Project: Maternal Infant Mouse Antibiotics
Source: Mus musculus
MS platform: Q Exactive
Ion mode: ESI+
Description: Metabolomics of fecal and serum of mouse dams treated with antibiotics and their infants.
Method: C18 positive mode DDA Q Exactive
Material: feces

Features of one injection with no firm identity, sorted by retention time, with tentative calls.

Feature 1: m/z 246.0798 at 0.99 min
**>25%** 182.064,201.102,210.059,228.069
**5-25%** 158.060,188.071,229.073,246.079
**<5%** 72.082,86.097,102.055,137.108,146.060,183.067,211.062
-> Neutral losses: H2O to 228.069, 2 H2O to 210.059, CH2O2 + H2O to 182.064. Likely formula C10H15NO4S ([M+H]+, ion C10H16NO4S+).

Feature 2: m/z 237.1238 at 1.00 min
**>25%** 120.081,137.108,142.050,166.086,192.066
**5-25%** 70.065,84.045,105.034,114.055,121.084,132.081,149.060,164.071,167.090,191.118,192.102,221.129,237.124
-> Neutral losses: C2H7N to 192.066. [M+H]+ of C12H16N2O3; a weak lead is Ala-phe, CC(N)C(=O)NC(Cc1ccccc1)C(=O)O or something close to it. Class: Carboxylic acids and derivatives.
Ranked candidates for C12H16N2O3 [M+H]+: Ala-phe, CC(N)C(=O)NC(Cc1ccccc1)C(=O)O (10%); not listed (90%)

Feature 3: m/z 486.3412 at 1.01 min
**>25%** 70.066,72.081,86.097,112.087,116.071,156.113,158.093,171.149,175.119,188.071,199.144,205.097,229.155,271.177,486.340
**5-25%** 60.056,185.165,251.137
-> Small ions: 86.097 C5H12N+, 72.081 C4H10N+, 70.066 C4H8N+. Commonly read as 86.097 (leucine or isoleucine immonium), 70.066 (proline immonium), though other structures fit. Formula: undetermined. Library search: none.

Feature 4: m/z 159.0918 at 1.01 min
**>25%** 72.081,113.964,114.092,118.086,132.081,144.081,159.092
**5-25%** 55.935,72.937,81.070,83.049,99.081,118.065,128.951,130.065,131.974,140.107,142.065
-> Neutral losses: HCN to 132.081. Tentative composition C10H11N2+.

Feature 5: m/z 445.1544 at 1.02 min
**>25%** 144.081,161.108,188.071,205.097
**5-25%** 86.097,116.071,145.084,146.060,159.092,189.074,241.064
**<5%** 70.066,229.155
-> Small ions: 161.108 C10H13N2+, 159.092 C10H11N2+, 144.081 C10H10N+. Commonly read as 159.092 (tryptophan immonium), though other structures fit. Formula candidates: C21H25N4O5S+ 0.83. The first would be C21H24N4O5S as [M+H]+. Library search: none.

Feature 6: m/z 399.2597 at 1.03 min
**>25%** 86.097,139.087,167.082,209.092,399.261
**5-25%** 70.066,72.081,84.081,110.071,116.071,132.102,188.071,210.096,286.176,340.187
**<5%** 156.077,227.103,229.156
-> Neutral losses: C3H9N to 340.187. Small ions: 167.082 C8H11N2O2+, 139.087 C7H11N2O+, 86.097 C5H12N+. Commonly read as 86.097 (leucine or isoleucine immonium), though other structures fit. Formula: undetermined. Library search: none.

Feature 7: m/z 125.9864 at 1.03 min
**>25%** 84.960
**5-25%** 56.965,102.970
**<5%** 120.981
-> Likely calcium adduct ion: CaC3H4NO2+.

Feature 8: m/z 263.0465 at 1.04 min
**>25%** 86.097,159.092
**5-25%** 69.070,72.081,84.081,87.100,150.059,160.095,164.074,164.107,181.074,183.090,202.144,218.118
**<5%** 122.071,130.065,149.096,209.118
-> Likely formula C10H12N2O3S ([M+Na]+, ion C10H12N2NaO3S+).

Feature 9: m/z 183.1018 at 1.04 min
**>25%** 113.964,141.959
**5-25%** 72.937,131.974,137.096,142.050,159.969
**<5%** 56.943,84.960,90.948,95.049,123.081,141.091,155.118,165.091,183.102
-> Likely inorganic or metal-containing ion.

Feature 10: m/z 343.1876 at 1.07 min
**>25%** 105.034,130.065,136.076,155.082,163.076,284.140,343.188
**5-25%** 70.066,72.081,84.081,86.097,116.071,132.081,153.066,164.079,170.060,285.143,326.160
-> Neutral losses: NH3 to 326.160. Tentative composition C17H23N6O2+.
Ranked candidates for C17H22N6O2 [M+H]+: NC(N)=NCCCC1NC(=O)C(Cc2c[nH]c3ccccc23)NC1=O (23%); not listed (77%)

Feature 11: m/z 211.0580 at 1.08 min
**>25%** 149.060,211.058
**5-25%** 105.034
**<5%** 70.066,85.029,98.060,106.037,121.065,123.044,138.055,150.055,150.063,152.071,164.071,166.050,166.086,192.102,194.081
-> Ion formula C8H12NaO5+; adduct and structure open. Another ion of the same compound would help confirm this.

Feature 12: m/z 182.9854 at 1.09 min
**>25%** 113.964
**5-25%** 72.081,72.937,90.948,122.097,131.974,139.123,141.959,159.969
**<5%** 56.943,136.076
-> Likely inorganic or metal-containing ion.

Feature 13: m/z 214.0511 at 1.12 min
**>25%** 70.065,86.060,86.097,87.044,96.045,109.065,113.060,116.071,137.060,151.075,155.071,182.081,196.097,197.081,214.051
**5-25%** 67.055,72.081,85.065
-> Likely N-acetyl-dl-methionine, CSCCC(NC(C)=O)C(=O)O (C7H13NO3S, [M+Na]+). Class: Carboxylic acids and derivatives. Another ion of the same compound would help confirm this.

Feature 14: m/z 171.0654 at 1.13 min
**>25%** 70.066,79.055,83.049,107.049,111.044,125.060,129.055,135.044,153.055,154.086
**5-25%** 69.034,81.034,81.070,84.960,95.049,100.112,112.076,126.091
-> Neutral losses: 2 H2O to 135.044, CH2O2 to 125.060, C2H4O2 to 111.044, CH2O2 + H2O to 107.049. Small ions: 125.060 C7H9O2+, 107.049 C7H7O+, 79.055 C6H7+. Formula: undetermined. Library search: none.

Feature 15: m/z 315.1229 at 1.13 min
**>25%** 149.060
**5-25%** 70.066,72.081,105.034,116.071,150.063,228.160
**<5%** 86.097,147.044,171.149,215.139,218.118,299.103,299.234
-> Small ions: 116.071 C5H10NO2+, 72.081 C4H10N+, 70.066 C4H8N+. Formula: undetermined. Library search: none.

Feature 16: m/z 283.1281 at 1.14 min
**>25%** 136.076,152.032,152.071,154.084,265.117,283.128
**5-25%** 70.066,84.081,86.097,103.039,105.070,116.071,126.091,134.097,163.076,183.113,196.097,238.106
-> Neutral losses: H2O to 265.117, CH3NO to 238.106. Tentative composition C13H19N2O5+. This spectrum alone may not be enough to confirm it.

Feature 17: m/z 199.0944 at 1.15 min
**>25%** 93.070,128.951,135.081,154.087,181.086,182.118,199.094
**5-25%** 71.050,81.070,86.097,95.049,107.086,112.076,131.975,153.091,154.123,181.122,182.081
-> Small ions: 154.087 C8H12NO2+, 71.050 C4H7O+. Formula: undetermined. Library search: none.

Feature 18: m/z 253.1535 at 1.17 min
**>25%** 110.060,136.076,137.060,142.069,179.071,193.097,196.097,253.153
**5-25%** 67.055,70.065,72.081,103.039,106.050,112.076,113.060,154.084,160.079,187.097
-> Tentative composition C11H22N2NaO3+. This spectrum alone may not be enough to confirm it.

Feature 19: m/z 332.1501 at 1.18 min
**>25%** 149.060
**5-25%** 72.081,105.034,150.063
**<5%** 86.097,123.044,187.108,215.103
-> Likely Diethylene glycol dibenzoate, O=C(OCCOCCOC(=O)c1ccccc1)c1ccccc1 or a close isomer (C18H18O5, [M+NH4]+). Class: Benzene and substituted derivatives.
Ranked candidates for C18H18O5 [M+NH4]+: Diethylene glycol dibenzoate, O=C(OCCOCCOC(=O)c1ccccc1)c1ccccc1 (47%); not listed (53%)

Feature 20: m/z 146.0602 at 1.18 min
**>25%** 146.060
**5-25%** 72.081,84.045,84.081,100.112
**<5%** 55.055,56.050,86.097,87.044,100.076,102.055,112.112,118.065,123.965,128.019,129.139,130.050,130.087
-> Ion formula C9H8NO+; adduct and structure open. This scan alone may not settle the call.

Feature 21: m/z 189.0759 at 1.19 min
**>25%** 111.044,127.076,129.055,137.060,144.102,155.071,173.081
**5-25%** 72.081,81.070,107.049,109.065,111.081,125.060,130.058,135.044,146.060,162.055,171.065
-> Neutral losses: H2O to 171.065, 3 H2O to 135.044, C2H4O2 to 129.055, CH2O2 + H2O to 125.060. Ion formula C8H13O5+; adduct and structure open. Possibly formed in the source.

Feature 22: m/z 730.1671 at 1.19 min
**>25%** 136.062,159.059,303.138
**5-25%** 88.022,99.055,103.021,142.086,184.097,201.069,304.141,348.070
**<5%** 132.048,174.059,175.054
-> Likely 3'-dephospho-acetyl-coenzyme A, CC(=O)SCCNC(=O)CCNC(=O)C(O)C(C)(C)COP(=O)(O)OP(=O)(O)OCC1OC(n2cnc3c(N)ncnc32)C(O)C1O (C23H37N7O14P2S, [M+H]+). Class: Fatty Acyls.
Ranked candidates for C23H37N7O14P2S [M+H]+: 3'-dephospho-acetyl-coenzyme A, CC(=O)SCCNC(=O)CCNC(=O)C(O)C(C)(C)COP(=O)(O)OP(=O)(O)OCC1OC(n2cnc3c(N)ncnc32)C(O)C1O (70%); not listed (30%)

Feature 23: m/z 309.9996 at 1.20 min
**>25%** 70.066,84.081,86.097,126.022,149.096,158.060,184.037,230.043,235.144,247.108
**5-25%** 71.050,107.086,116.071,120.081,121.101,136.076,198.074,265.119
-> Neutral losses: SO3 to 230.043. Tentative composition C10H9NNaO7S+. Another ion of the same compound would help confirm this.

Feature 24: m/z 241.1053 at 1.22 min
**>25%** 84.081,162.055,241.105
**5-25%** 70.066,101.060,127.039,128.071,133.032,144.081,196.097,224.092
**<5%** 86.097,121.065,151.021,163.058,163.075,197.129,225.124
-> Small ions: 144.081 C10H10N+, 101.060 C5H9O2+, 84.081 C5H10N+. Commonly read as 84.081 (lysine or pipecolate immonium), though other structures fit. Formula: undetermined. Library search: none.

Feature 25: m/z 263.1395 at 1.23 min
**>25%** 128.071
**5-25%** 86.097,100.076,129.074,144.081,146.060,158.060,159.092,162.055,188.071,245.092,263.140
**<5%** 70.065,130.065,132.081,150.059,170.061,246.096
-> [M+H]+ of C14H18N2O3; a weak lead is Prolylyphenylalanine, O=C(O)C(Cc1ccccc1)NC(=O)C1CCCN1 or something close to it. This scan alone may not settle the call.
Ranked candidates for C14H18N2O3 [M+H]+: Prolylyphenylalanine, O=C(O)C(Cc1ccccc1)NC(=O)C1CCCN1 (67%); not listed (33%)
